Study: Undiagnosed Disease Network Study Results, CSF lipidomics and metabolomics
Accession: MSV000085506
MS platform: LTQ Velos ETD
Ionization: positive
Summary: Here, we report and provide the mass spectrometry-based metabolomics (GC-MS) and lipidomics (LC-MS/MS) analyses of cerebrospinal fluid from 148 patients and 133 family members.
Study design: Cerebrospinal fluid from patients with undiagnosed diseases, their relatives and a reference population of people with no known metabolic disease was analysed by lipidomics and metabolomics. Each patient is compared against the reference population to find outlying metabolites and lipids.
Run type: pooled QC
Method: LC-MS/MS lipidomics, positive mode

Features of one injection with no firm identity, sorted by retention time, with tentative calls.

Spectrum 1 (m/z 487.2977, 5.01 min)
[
431.2354 , 0.136 "C25H36O4P+ (loss of C4H8)"
375.1729 , 1.000 "C21H28O4P+ (loss of C8H16)"
319.1100 , 0.191 "C17H20O4P+ (loss of C12H24)"
]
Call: [M+H]+ of C29H43O4P; best candidate, uncertain: CC(C)(C)c1cc2c(c(C(C)(C)C)c1)OP(=O)(O)Oc1c(cc(C(C)(C)C)cc1C(C)(C)C)C2. Likely class: Organic phosphoric acids and derivatives.
Ranked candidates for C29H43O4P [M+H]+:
  CC(C)(C)c1cc2c(c(C(C)(C)C)c1)OP(=O)(O)Oc1c(cc(C(C)(C)C)cc1C(C)(C)C)C2: 54%
  CC(C)(C)c1ccc2c(C(C)(C)C)c1Cc1c(C(C)(C)C)ccc(c1C(C)(C)C)OP(=O)(O)O2: 4%
  COP1(=O)Oc2c(cc(C(C)(C)C)cc2C(C)(C)C)-c2cc(C(C)(C)C)cc(C(C)(C)C)c2O1: 4%
  CC(C)(C)c1cc2c(c(C(C)(C)C)c1)Cc1c(cc(C(C)(C)C)cc1C(C)(C)C)OP(=O)(O)O2: 4%
  something else: 34%

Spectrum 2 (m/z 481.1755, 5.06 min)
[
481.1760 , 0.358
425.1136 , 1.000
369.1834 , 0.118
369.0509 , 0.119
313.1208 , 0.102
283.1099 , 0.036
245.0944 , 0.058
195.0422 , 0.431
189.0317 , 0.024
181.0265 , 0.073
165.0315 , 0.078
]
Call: Neutral losses: C4H8 to 425.1136. Candidate ion formulas, none certain: C20H35O9P2+ (100% of fragment height); C25H31NaO6P+ (100% of fragment height).

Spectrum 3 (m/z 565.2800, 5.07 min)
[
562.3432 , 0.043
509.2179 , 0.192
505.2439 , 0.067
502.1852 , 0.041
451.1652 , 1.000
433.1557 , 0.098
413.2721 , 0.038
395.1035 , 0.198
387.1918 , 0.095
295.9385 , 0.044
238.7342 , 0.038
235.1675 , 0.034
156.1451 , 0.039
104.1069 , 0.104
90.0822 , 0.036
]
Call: Neutral losses: C4H8 to 509.2179. By mass alone: 104.1069 C5H14NO+.

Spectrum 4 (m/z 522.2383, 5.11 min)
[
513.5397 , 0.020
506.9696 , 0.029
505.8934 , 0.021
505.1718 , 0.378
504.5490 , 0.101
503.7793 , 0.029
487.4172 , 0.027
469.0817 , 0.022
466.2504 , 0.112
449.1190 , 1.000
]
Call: Tentative composition C32H32N3O4+. This scan alone may not settle the call. Some main peaks are unassigned, so the spectrum may be mixed.

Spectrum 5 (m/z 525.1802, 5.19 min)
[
525.1840 , 0.325 "C25H35O8P2+ precursor"
469.1184 , 1.000 "C21H27O8P2+ (loss of C4H8)"
413.0561 , 0.370 "C17H19O8P2+ (loss of C8H16)"
337.0247 , 0.442 "C11H15O8P2+ (loss of C14H20)"
239.0473 , 0.054 "C11H12O4P+"
147.1172 , 0.044 "C11H15+"
]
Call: Tentative composition C25H35O8P2+.
Ranked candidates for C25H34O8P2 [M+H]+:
  CC(C)(C)c1ccc(OP2(=O)OCC3(COP(=O)(Oc4ccccc4)OC3)CO2)c(C(C)(C)C)c1 (in silico): 13%
  something else: 87%

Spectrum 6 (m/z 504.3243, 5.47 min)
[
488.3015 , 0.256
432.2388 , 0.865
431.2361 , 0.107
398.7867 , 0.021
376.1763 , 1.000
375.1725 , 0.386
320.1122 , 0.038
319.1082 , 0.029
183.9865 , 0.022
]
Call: Tentative composition C29H47NO4P+. This scan alone may not settle the call.

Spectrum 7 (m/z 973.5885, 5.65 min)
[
487.2983 , 0.057 "C29H44O4P+"
431.2354 , 0.369 "C25H36O4P+"
375.1729 , 1.000 "C21H28O4P+"
319.1100 , 0.133 "C17H20O4P+"
]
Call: Tentative composition C58H87O8P2+.
Ranked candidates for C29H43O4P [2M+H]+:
  CC(C)(C)c1cc2c(c(C(C)(C)C)c1)OP(=O)(O)Oc1c(cc(C(C)(C)C)cc1C(C)(C)C)C2: 30%
  something else: 70%

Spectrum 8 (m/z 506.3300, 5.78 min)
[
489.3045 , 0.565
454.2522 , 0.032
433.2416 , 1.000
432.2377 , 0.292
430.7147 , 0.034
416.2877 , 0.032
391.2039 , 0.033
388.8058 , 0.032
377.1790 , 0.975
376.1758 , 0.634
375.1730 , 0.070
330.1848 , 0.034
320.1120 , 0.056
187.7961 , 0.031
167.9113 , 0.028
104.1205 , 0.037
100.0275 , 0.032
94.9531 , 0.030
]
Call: Tentative composition C29H47NO4P+. What was isolated is the M+2 isotope of that ion.

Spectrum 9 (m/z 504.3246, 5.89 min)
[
487.2988 , 0.194 "C29H44O4P+ (loss of NH3)"
431.2356 , 0.680 "C25H36O4P+ (loss of C4H11N)"
375.1732 , 1.000 "C21H28O4P+ (loss of C8H19N)"
319.1101 , 0.048 "C17H20O4P+ (loss of C12H27N)"
]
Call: Tentative composition C29H47NO4P+.
Ranked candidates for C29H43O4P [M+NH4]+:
  CC(C)(C)c1cc2c(c(C(C)(C)C)c1)OP(=O)(O)Oc1c(cc(C(C)(C)C)cc1C(C)(C)C)C2: 47%
  something else: 53%

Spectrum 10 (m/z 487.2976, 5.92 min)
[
431.2357 , 0.147 "C25H36O4P+ (loss of C4H8)"
375.1731 , 1.000 "C21H28O4P+ (loss of C8H16)"
319.1101 , 0.192 "C17H20O4P+ (loss of C12H24)"
]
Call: [M+H]+ of C29H43O4P; best candidate, uncertain: CC(C)(C)c1cc2c(c(C(C)(C)C)c1)OP(=O)(O)Oc1c(cc(C(C)(C)C)cc1C(C)(C)C)C2. Likely class: Organic phosphoric acids and derivatives.
Ranked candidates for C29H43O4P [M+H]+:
  CC(C)(C)c1cc2c(c(C(C)(C)C)c1)OP(=O)(O)Oc1c(cc(C(C)(C)C)cc1C(C)(C)C)C2: 53%
  CC(C)(C)c1ccc2c(C(C)(C)C)c1Cc1c(C(C)(C)C)ccc(c1C(C)(C)C)OP(=O)(O)O2: 4%
  COP1(=O)Oc2c(cc(C(C)(C)C)cc2C(C)(C)C)-c2cc(C(C)(C)C)cc(C(C)(C)C)c2O1: 4%
  CC(C)(C)c1cc2c(c(C(C)(C)C)c1)Cc1c(cc(C(C)(C)C)cc1C(C)(C)C)OP(=O)(O)O2: 4%
  something else: 35%

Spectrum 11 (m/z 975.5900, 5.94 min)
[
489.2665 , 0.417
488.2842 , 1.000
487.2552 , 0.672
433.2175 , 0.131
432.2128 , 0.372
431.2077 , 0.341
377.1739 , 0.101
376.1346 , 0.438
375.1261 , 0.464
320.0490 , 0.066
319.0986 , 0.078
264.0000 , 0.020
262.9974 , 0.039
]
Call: Tentative composition C58H87O8P2+. What was isolated is the M+2 isotope of that ion.

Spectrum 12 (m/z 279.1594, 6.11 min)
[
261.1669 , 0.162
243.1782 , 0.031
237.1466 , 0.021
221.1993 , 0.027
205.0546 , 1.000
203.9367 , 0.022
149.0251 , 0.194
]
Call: Ion formula C16H23O4+; adduct and structure open. This scan alone may not settle the call. Some main peaks are unassigned, so the spectrum may be mixed.

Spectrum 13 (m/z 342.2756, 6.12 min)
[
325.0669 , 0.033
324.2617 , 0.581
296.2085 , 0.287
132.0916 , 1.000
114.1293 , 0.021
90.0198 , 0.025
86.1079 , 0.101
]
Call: Ion formula C18H36N3O3+; adduct and structure open. This scan alone may not settle the call.

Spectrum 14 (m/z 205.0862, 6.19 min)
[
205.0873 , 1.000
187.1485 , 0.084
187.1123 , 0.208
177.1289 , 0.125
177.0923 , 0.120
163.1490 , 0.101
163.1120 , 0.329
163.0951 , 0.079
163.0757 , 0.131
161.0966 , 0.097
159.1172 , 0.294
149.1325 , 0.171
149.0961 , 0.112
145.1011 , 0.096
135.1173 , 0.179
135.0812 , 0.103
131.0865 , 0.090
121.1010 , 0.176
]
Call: Tentative composition C12H13O3+. This scan alone may not settle the call.

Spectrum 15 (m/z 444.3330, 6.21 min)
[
325.2731 , 0.227 "C20H37O3+ (loss of C4H9NO3)"
315.1808 , 1.000 "C16H27O6+ (loss of C8H19N)"
277.2167 , 0.260
274.8929 , 0.052
271.1528 , 0.058
233.1909 , 0.226 "C16H25O+"
227.1280 , 0.085 "C12H19O4+"
221.1386 , 0.050
209.1180 , 0.266 "C12H17O3+"
207.0070 , 0.048
177.1122 , 0.070
169.0852 , 0.064
165.0915 , 0.525 "C10H13O2+"
149.0972 , 0.048 "C10H13O+"
145.1042 , 0.054
133.0860 , 0.539
121.0650 , 0.387 "C8H9O+"
97.0653 , 0.046 "C6H9O+"
]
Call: [M+NH4]+ of C24H42O6; best candidate, uncertain: CC(C)(C)CC(C)(C)c1ccc(OCCOCCOCCOCCOCCO)cc1. Likely class: Benzene and substituted derivatives.
Ranked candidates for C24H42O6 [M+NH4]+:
  CC(C)(C)CC(C)(C)c1ccc(OCCOCCOCCOCCOCCO)cc1: 70%
  CCCCCC(C)(C)c1ccc(OCCOCCOCCOCCOCCO)cc1: 4%
  something else: 26%

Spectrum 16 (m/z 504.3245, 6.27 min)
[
487.2985 , 0.172 "C29H44O4P+ (loss of NH3)"
431.2353 , 0.633 "C25H36O4P+ (loss of C4H11N)"
375.1729 , 1.000 "C21H28O4P+ (loss of C8H19N)"
354.1916 , 0.023
319.1102 , 0.051 "C17H20O4P+ (loss of C12H27N)"
]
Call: Tentative composition C29H47NO4P+.
Ranked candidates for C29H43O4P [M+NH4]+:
  CC(C)(C)c1cc2c(c(C(C)(C)C)c1)OP(=O)(O)Oc1c(cc(C(C)(C)C)cc1C(C)(C)C)C2: 47%
  something else: 53%

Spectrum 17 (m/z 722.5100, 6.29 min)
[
722.5076 , 0.051 "C37H72NO12+ precursor"
705.4807 , 0.061 "C37H69O12+ (loss of NH3)"
335.2589 , 0.097 "C21H35O3+"
291.2327 , 0.803 "C19H31O2+"
273.2224 , 0.100 "C19H29O+"
247.2063 , 0.391 "C17H27O+"
221.1391 , 0.059 "C10H21O5+"
211.1332 , 0.053 "C12H19O3+"
209.1178 , 0.082 "C12H17O3+"
191.1073 , 0.062 "C12H15O2+"
177.1126 , 0.305 "C8H17O4+"
175.0970 , 0.085 "C8H15O4+"
165.0915 , 0.151 "C10H13O2+"
149.0965 , 0.054 "C10H13O+"
147.0809 , 0.101 "C10H11O+"
133.0863 , 1.000 "C6H13O3+"
131.0706 , 0.107 "C6H11O3+"
121.0650 , 0.106 "C8H9O+"
]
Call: [M+NH4]+ of C37H68O12; a weak lead is CCCCCCCCCc1ccc(OCCOCCOCCOCCOCCOCCOCCOCCOCCOCCOCCO)cc1 or something close to it. Likely class: Phenol ethers.
Ranked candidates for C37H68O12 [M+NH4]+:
  CCCCCCCCCc1ccc(OCCOCCOCCOCCOCCOCCOCCOCCOCCOCCOCCO)cc1: 39%
  CCCCCCC(C)(C)c1ccc(OCCOCCOCCOCCOCCOCCOCCOCCOCCOCCOCCO)cc1: 5%
  CCC(C)CCC(CC)c1ccc(OCCOCCOCCOCCOCCOCCOCCOCCOCCOCCOCCO)cc1: 5%
  CCCCCC(C)(CC)c1ccc(OCCOCCOCCOCCOCCOCCOCCOCCOCCOCCOCCO)cc1: 4%
  something else: 47%

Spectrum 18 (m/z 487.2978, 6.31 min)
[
431.2353 , 0.107 "C25H36O4P+ (loss of C4H8)"
375.1729 , 1.000 "C21H28O4P+ (loss of C8H16)"
319.1100 , 0.251 "C17H20O4P+ (loss of C12H24)"
263.0472 , 0.021
]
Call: [M+H]+ of C29H43O4P; best candidate, uncertain: CC(C)(C)c1cc2c(c(C(C)(C)C)c1)OP(=O)(O)Oc1c(cc(C(C)(C)C)cc1C(C)(C)C)C2. Likely class: Organic phosphoric acids and derivatives.
Ranked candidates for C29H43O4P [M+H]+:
  CC(C)(C)c1cc2c(c(C(C)(C)C)c1)OP(=O)(O)Oc1c(cc(C(C)(C)C)cc1C(C)(C)C)C2: 54%
  CC(C)(C)c1ccc2c(C(C)(C)C)c1Cc1c(C(C)(C)C)ccc(c1C(C)(C)C)OP(=O)(O)O2: 4%
  COP1(=O)Oc2c(cc(C(C)(C)C)cc2C(C)(C)C)-c2cc(C(C)(C)C)cc(C(C)(C)C)c2O1: 4%
  CC(C)(C)c1cc2c(c(C(C)(C)C)c1)Cc1c(cc(C(C)(C)C)cc1C(C)(C)C)OP(=O)(O)O2: 4%
  something else: 34%

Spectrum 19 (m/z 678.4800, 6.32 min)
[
678.4828 , 0.045 "C35H68NO11+ precursor"
661.4540 , 0.057 "C35H65O11+ (loss of NH3)"
335.2586 , 0.086 "C21H35O3+"
317.2482 , 0.043 "C21H33O2+"
291.2326 , 0.871 "C19H31O2+"
273.2220 , 0.096 "C19H29O+"
247.2062 , 0.436 "C17H27O+"
221.1392 , 0.057 "C10H21O5+"
209.1177 , 0.101 "C12H17O3+"
191.1070 , 0.061 "C12H15O2+"
177.1125 , 0.306 "C8H17O4+"
175.0969 , 0.061 "C8H15O4+"
165.0914 , 0.203 "C10H13O2+"
149.0964 , 0.051 "C10H13O+"
147.0808 , 0.111 "C10H11O+"
133.0862 , 1.000 "C6H13O3+"
131.0706 , 0.084 "C6H11O3+"
121.0650 , 0.127 "C8H9O+"
]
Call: [M+NH4]+ of C35H64O11; a weak lead is CCCCCCCCCc1ccc(OCCOCCOCCOCCOCCOCCOCCOCCOCCOCCO)cc1 or something close to it. Likely class: Phenol ethers.
Ranked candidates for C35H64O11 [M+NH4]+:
  CCCCCCCCCc1ccc(OCCOCCOCCOCCOCCOCCOCCOCCOCCOCCO)cc1: 34%
  CC(C)CC(C)CC(C)c1ccc(OCCOCCOCCOCCOCCOCCOCCOCCOCCOCCO)cc1: 6%
  CCC(C)CCC(CC)c1ccc(OCCOCCOCCOCCOCCOCCOCCOCCOCCOCCO)cc1: 6%
  CCCCCCC(C)(C)c1ccc(OCCOCCOCCOCCOCCOCCOCCOCCOCCOCCO)cc1: 4%
  CC(C)CCCCCCc1ccc(OCCOCCOCCOCCOCCOCCOCCOCCOCCOCCO)cc1: 3%
  something else: 47%

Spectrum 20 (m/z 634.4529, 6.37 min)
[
335.2585 , 0.070 "C21H35O3+"
291.2327 , 0.962 "C19H31O2+"
289.2531 , 0.037
273.2218 , 0.076 "C19H29O+"
247.2062 , 0.577 "C17H27O+"
221.1394 , 0.040
209.1178 , 0.131 "C12H17O3+"
193.1227 , 0.040
191.1073 , 0.063 "C12H15O2+"
177.1125 , 0.254 "C8H17O4+"
175.0967 , 0.039
165.0915 , 0.309 "C10H13O2+"
163.1123 , 0.056 "C11H15O+"
149.0964 , 0.078 "C10H13O+"
147.0808 , 0.161 "C10H11O+"
133.0862 , 1.000 "C6H13O3+"
131.0706 , 0.067 "C6H11O3+"
121.0650 , 0.224 "C8H9O+"
]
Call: [M+NH4]+ of C33H60O10; best candidate, uncertain: Nonoxynol-9, CCCCCCCCCc1ccc(OCCOCCOCCOCCOCCOCCOCCOCCOCCO)cc1. Likely class: Phenol ethers.
Ranked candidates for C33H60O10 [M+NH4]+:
  Nonoxynol-9, CCCCCCCCCc1ccc(OCCOCCOCCOCCOCCOCCOCCOCCOCCO)cc1: 52%
  CCC(C)CCC(CC)c1ccc(OCCOCCOCCOCCOCCOCCOCCOCCOCCO)cc1: 7%
  CCC(C)CC(C)(CC)c1ccc(OCCOCCOCCOCCOCCOCCOCCOCCOCCO)cc1: 6%
  CCCCCCC(C)(C)c1ccc(OCCOCCOCCOCCOCCOCCOCCOCCOCCO)cc1: 5%
  something else: 30%

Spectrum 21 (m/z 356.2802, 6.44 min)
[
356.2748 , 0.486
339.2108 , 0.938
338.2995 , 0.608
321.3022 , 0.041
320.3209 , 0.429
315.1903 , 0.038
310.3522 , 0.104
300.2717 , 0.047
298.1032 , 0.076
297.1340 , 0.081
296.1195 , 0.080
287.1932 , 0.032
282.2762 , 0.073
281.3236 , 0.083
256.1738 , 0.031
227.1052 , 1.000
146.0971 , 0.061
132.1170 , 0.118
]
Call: Ion formula C20H38NO4+; adduct and structure open. This scan alone may not settle the call. Some main peaks are unassigned, so the spectrum may be mixed.

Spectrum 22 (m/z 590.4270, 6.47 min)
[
573.4002 , 0.036
447.2601 , 0.061 "C22H39O9+ (loss of C9H21N)"
335.2590 , 0.061
291.2328 , 0.946 "C19H31O2+"
273.2222 , 0.063 "C19H29O+"
247.2063 , 0.577 "C17H27O+"
209.1178 , 0.154 "C12H17O3+"
193.1229 , 0.037
191.1074 , 0.059 "C12H15O2+"
177.1126 , 0.250
165.0915 , 0.377 "C10H13O2+"
163.1123 , 0.051 "C11H15O+"
149.0965 , 0.080 "C10H13O+"
147.0809 , 0.153 "C10H11O+"
133.0863 , 1.000
131.0708 , 0.046 "C6H11O3+"
121.0651 , 0.275 "C8H9O+"
103.0391 , 0.036
]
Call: [M+NH4]+ of C31H56O9; a weak lead is CCCCCCCCCc1ccc(OCCOCCOCCOCCOCCOCCOCCOCCO)cc1 or something close to it.
Ranked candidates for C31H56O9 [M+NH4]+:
  CCCCCCCCCc1ccc(OCCOCCOCCOCCOCCOCCOCCOCCO)cc1: 32%
  CCCCCCC(C)(C)c1ccc(OCCOCCOCCOCCOCCOCCOCCOCCO)cc1: 6%
  CCC(C)CCC(CC)c1ccc(OCCOCCOCCOCCOCCOCCOCCOCCO)cc1: 4%
  CCCCC(CCCC)c1ccc(OCCOCCOCCOCCOCCOCCOCCOCCO)cc1: 4%
  CCCCCC(C)(CC)c1ccc(OCCOCCOCCOCCOCCOCCOCCOCCO)cc1: 3%
  something else: 51%

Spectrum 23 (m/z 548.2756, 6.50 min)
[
531.3898 , 0.062
530.3651 , 0.156
505.2580 , 1.000
487.2561 , 0.042
425.2783 , 0.060
407.2553 , 0.069 "C25H36NaO3+ (loss of C2H8NO4P)"
163.9875 , 0.053
]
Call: Tentatively the lipid LPE 22:6 (C27H44NO7P, [M+Na]+). This scan alone may not settle the call.

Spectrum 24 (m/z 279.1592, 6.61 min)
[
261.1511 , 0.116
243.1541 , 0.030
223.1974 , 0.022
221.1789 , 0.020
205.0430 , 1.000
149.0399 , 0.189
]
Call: Ion formula C16H23O4+; adduct and structure open. This scan alone may not settle the call. Some main peaks are unassigned, so the spectrum may be mixed.

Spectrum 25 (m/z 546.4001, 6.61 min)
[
529.3743 , 0.053 "C29H53O8+ (loss of NH3)"
485.2044 , 0.063
403.2338 , 0.167 "C20H35O8+ (loss of C9H21N)"
335.2591 , 0.076
315.1812 , 0.048 "C16H27O6+"
291.2327 , 0.860 "C19H31O2+"
273.2223 , 0.048 "C19H29O+"
247.2062 , 0.530 "C17H27O+"
209.1177 , 0.216 "C12H17O3+"
191.1074 , 0.049 "C12H15O2+"
177.1125 , 0.251
167.9801 , 0.060
165.0914 , 0.435 "C10H13O2+"
149.0963 , 0.061 "C10H13O+"
147.0808 , 0.142 "C10H11O+"
133.0863 , 1.000
121.0650 , 0.412 "C8H9O+"
103.0389 , 0.055 "C4H7O3+"
]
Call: [M+NH4]+ of C29H52O8; a weak lead is CCCCCCCCCc1ccc(OCCOCCOCCOCCOCCOCCOCCO)cc1 or something close to it.
Ranked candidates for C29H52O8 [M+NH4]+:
  CCCCCCCCCc1ccc(OCCOCCOCCOCCOCCOCCOCCO)cc1: 21%
  CCCCCCC(C)(C)c1ccc(OCCOCCOCCOCCOCCOCCOCCO)cc1: 17%
  something else: 62%
